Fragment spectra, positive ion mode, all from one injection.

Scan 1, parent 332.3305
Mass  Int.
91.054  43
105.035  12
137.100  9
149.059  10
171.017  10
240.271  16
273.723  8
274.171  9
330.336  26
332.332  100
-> Tentatively Benzyl-dimethyl-tetradecylammonium, CCCCCCCCCCCCCC[N+](C)(C)Cc1ccccc1 or a related isomer (C23H42N, [M]+). RT 6.3 min.

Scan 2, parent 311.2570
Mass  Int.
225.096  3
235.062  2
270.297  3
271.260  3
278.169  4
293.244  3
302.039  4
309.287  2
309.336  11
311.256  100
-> Ion formula probably C19H35O3+. This scan alone may not settle the call. RT 6.7 min.

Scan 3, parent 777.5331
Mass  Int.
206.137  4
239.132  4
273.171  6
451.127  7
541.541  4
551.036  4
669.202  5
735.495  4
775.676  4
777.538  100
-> Ion formula probably C40H78N2O10P+. This scan alone may not settle the call. RT 6.6 min.

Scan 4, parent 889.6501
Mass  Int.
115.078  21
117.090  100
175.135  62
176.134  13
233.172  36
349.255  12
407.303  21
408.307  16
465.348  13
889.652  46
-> Ion formula probably C45H93O16+. RT 6.2 min.

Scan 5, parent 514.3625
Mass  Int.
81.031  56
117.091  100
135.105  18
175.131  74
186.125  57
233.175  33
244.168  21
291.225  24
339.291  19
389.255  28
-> Not annotated. RT 6.6 min.

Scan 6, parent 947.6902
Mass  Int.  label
99.077  10
115.074  11
117.091  100  C6H13O2+
175.132  62  C9H19O3+
176.135  16
233.176  46  C12H25O4+
291.217  32  C15H31O5+
407.303  15  C21H43O7+
755.558  11
947.703  33
-> [M+H]+ of C48H98O17; best candidate, uncertain: CC(O)COC(C)COC(C)COC(C)COC(C)COC(C)COC(C)COC(C)COC(C)COC(C)COC(C)COC(C)COC(C)COC(C)COC(C)COC(C)CO. Likely class: Organooxygen compounds. Estimated probability 0.67. RT 6.4 min.
Structure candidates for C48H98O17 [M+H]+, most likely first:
- CC(O)COC(C)COC(C)COC(C)COC(C)COC(C)COC(C)COC(C)COC(C)COC(C)COC(C)COC(C)COC(C)COC(C)COC(C)COC(C)CO 67%
- none of these 33%

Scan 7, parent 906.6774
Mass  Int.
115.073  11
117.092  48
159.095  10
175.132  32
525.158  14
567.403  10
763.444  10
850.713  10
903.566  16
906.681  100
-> Low-mass fragments fit 117.092 C6H13O2+. RT 6.2 min.

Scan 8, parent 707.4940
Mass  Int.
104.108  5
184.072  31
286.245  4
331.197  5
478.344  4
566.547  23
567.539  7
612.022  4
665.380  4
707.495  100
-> Low-mass fragments fit 104.108 C5H14NO+. RT 6.7 min.

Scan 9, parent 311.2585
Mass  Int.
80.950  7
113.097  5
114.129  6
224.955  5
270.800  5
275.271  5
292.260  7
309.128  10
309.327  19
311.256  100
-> Ion formula C19H35O3+; adduct and structure open. This scan alone may not settle the call. RT 6.8 min.

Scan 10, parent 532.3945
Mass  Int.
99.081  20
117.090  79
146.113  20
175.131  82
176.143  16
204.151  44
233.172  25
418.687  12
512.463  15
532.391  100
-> Low-mass fragments fit 99.081 C6H11O+. RT 6.8 min.

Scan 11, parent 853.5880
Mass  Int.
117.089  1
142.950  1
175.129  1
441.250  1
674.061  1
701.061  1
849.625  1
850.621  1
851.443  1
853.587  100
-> Ion formula C42H86NaO15+; adduct and structure open. This ion alone may not settle the call. RT 5.9 min.

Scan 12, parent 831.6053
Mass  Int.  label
99.079  11  C6H11O+
115.075  8  C6H11O2+
117.091  100  C6H13O2+
175.134  72  C9H19O3+
233.174  42  C12H25O4+
291.216  40  C15H31O5+
292.237  9
349.259  31  C18H37O6+
465.336  10
831.600  29  C42H87O15+ (precursor)
-> [M+H]+ of C42H86O15, probably CC(O)COC(C)COC(C)COC(C)COC(C)COC(C)COC(C)COC(C)COC(C)COC(C)COC(C)COC(C)COC(C)COC(C)CO. Likely class: Organooxygen compounds. Estimated probability 0.72. RT 6.0 min.
Structure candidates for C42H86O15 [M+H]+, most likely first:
- CC(O)COC(C)COC(C)COC(C)COC(C)COC(C)COC(C)COC(C)COC(C)COC(C)COC(C)COC(C)COC(C)COC(C)CO 72%
- none of these 28%

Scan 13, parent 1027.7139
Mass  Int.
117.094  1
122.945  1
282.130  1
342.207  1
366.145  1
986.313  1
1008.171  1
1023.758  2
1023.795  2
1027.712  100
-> Ion formula probably C51H104NaO18+. This ion alone may not settle the call. RT 6.7 min.

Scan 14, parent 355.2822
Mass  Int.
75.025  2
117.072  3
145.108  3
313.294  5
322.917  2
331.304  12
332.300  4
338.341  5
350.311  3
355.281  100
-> Ion formula probably C21H39O4+. This scan alone may not settle the call. RT 6.6 min.

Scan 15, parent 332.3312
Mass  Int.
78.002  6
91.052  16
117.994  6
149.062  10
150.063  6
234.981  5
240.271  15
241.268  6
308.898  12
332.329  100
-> Ion formula probably C23H42N+. RT 6.3 min.

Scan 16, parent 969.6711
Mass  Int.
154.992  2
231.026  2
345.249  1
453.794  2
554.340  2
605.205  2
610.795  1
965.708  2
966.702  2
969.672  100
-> Ion formula C48H98NaO17+; adduct and structure open. This ion alone may not settle the call. RT 6.4 min.

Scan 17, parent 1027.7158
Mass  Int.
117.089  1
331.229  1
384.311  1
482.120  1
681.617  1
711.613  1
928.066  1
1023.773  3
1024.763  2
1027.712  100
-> Ion formula probably C51H104NaO18+. This ion alone may not settle the call. RT 6.6 min.

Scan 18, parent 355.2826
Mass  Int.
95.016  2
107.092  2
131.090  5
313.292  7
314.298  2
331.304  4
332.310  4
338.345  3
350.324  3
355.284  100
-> Ion formula C21H39O4+; adduct and structure open. This scan alone may not settle the call. RT 6.7 min.

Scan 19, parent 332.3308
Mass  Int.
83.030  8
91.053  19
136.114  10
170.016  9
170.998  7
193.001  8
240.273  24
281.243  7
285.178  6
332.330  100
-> Ion formula probably C23H42N+. RT 6.3 min.

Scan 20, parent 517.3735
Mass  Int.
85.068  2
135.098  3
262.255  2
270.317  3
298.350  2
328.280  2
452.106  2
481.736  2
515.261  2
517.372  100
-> Ion formula probably C26H54NaO8+. This ion alone may not settle the call. RT 6.5 min.

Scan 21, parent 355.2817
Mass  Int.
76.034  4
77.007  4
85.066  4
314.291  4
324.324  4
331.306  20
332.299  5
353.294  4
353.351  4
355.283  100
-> Ion formula probably C21H39O4+. This scan alone may not settle the call. RT 6.5 min.

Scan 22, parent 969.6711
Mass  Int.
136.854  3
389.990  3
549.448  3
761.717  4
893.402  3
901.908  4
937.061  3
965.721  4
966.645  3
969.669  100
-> Ion formula C48H98NaO17+; adduct and structure open. This ion alone may not settle the call. RT 6.4 min.

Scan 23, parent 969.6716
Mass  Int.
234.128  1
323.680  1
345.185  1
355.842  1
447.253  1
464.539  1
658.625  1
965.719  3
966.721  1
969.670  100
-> Ion formula C48H98NaO17+; adduct and structure open. This ion alone may not settle the call. RT 6.4 min.

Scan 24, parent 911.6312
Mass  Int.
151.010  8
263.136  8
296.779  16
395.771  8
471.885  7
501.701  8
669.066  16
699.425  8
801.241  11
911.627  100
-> Ion formula probably C45H92NaO16+. This ion alone may not settle the call. RT 6.1 min.

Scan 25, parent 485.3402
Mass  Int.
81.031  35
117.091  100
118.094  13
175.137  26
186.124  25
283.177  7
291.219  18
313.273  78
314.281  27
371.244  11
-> No annotation. RT 6.4 min.

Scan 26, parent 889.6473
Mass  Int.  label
115.074  11
117.091  100  C6H13O2+
135.101  7  C6H15O3+
136.922  7
175.132  33  C9H19O3+
176.136  8
233.175  41  C12H25O4+
291.223  11
292.227  8
349.263  22
-> [M+H]+ of C45H92O16; best candidate, uncertain: CC(O)COC(C)COC(C)COC(C)COC(C)COC(C)COC(C)COC(C)COC(C)COC(C)COC(C)COC(C)COC(C)COC(C)COC(C)CO. Likely class: Organooxygen compounds. Estimated probability 0.63. RT 6.2 min.
Structure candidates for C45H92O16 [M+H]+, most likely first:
- CC(O)COC(C)COC(C)COC(C)COC(C)COC(C)COC(C)COC(C)COC(C)COC(C)COC(C)COC(C)COC(C)COC(C)COC(C)CO 63%
- none of these 37%

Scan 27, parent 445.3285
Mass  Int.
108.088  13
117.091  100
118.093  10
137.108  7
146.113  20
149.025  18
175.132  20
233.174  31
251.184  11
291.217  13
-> Low-mass fragments fit 137.108 C8H13N2+. RT 6.2 min.

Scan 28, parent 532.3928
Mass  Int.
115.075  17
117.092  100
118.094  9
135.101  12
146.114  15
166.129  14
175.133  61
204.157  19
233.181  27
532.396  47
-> Low-mass fragments fit 135.101 C6H15O3+, 117.092 C6H13O2+. RT 6.8 min.

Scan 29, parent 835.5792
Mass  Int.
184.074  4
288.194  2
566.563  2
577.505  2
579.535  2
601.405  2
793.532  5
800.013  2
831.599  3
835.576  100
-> Neutral losses: C3H6 to 793.532. RT 6.8 min.

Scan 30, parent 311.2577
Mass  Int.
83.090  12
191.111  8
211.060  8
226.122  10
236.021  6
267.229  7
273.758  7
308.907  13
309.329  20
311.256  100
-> Ion formula C19H35O3+; adduct and structure open. This scan alone may not settle the call. RT 6.6 min.

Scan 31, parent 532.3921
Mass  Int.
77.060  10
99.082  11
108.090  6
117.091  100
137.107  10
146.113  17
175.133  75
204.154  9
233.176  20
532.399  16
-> Low-mass fragments fit 77.060 C3H9O2+. RT 6.9 min.

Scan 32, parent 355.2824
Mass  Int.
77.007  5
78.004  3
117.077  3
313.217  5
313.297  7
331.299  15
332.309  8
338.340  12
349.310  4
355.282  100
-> Ion formula probably C21H39O4+. This scan alone may not settle the call. RT 6.5 min.

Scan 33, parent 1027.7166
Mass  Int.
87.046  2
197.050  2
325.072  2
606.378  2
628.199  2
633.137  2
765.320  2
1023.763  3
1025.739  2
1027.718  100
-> Ion formula probably C51H104NaO18+. This ion alone may not settle the call. RT 6.6 min.

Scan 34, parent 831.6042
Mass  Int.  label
117.090  100  C6H13O2+
118.092  12
175.132  90  C9H19O3+
233.173  58
291.218  43  C15H31O5+
349.253  15  C25H33O+
407.299  21  C21H43O7+
523.388  9  C27H55O9+
541.408  9
831.609  23  C42H87O15+ (precursor)
-> [M+H]+ of C42H86O15, probably CC(O)COC(C)COC(C)COC(C)COC(C)COC(C)COC(C)COC(C)COC(C)COC(C)COC(C)COC(C)COC(C)COC(C)CO. Likely class: Organooxygen compounds. Estimated probability 0.73. RT 5.9 min.
Structure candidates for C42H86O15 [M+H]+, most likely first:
- CC(O)COC(C)COC(C)COC(C)COC(C)COC(C)COC(C)COC(C)COC(C)COC(C)COC(C)COC(C)COC(C)COC(C)CO 73%
- none of these 27%

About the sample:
Instrument: impact
This injection: method: C18 reverse phase, ESI positive, Maxis Impact HD; run type: blank
Project: Malawi Legume Study
Accession: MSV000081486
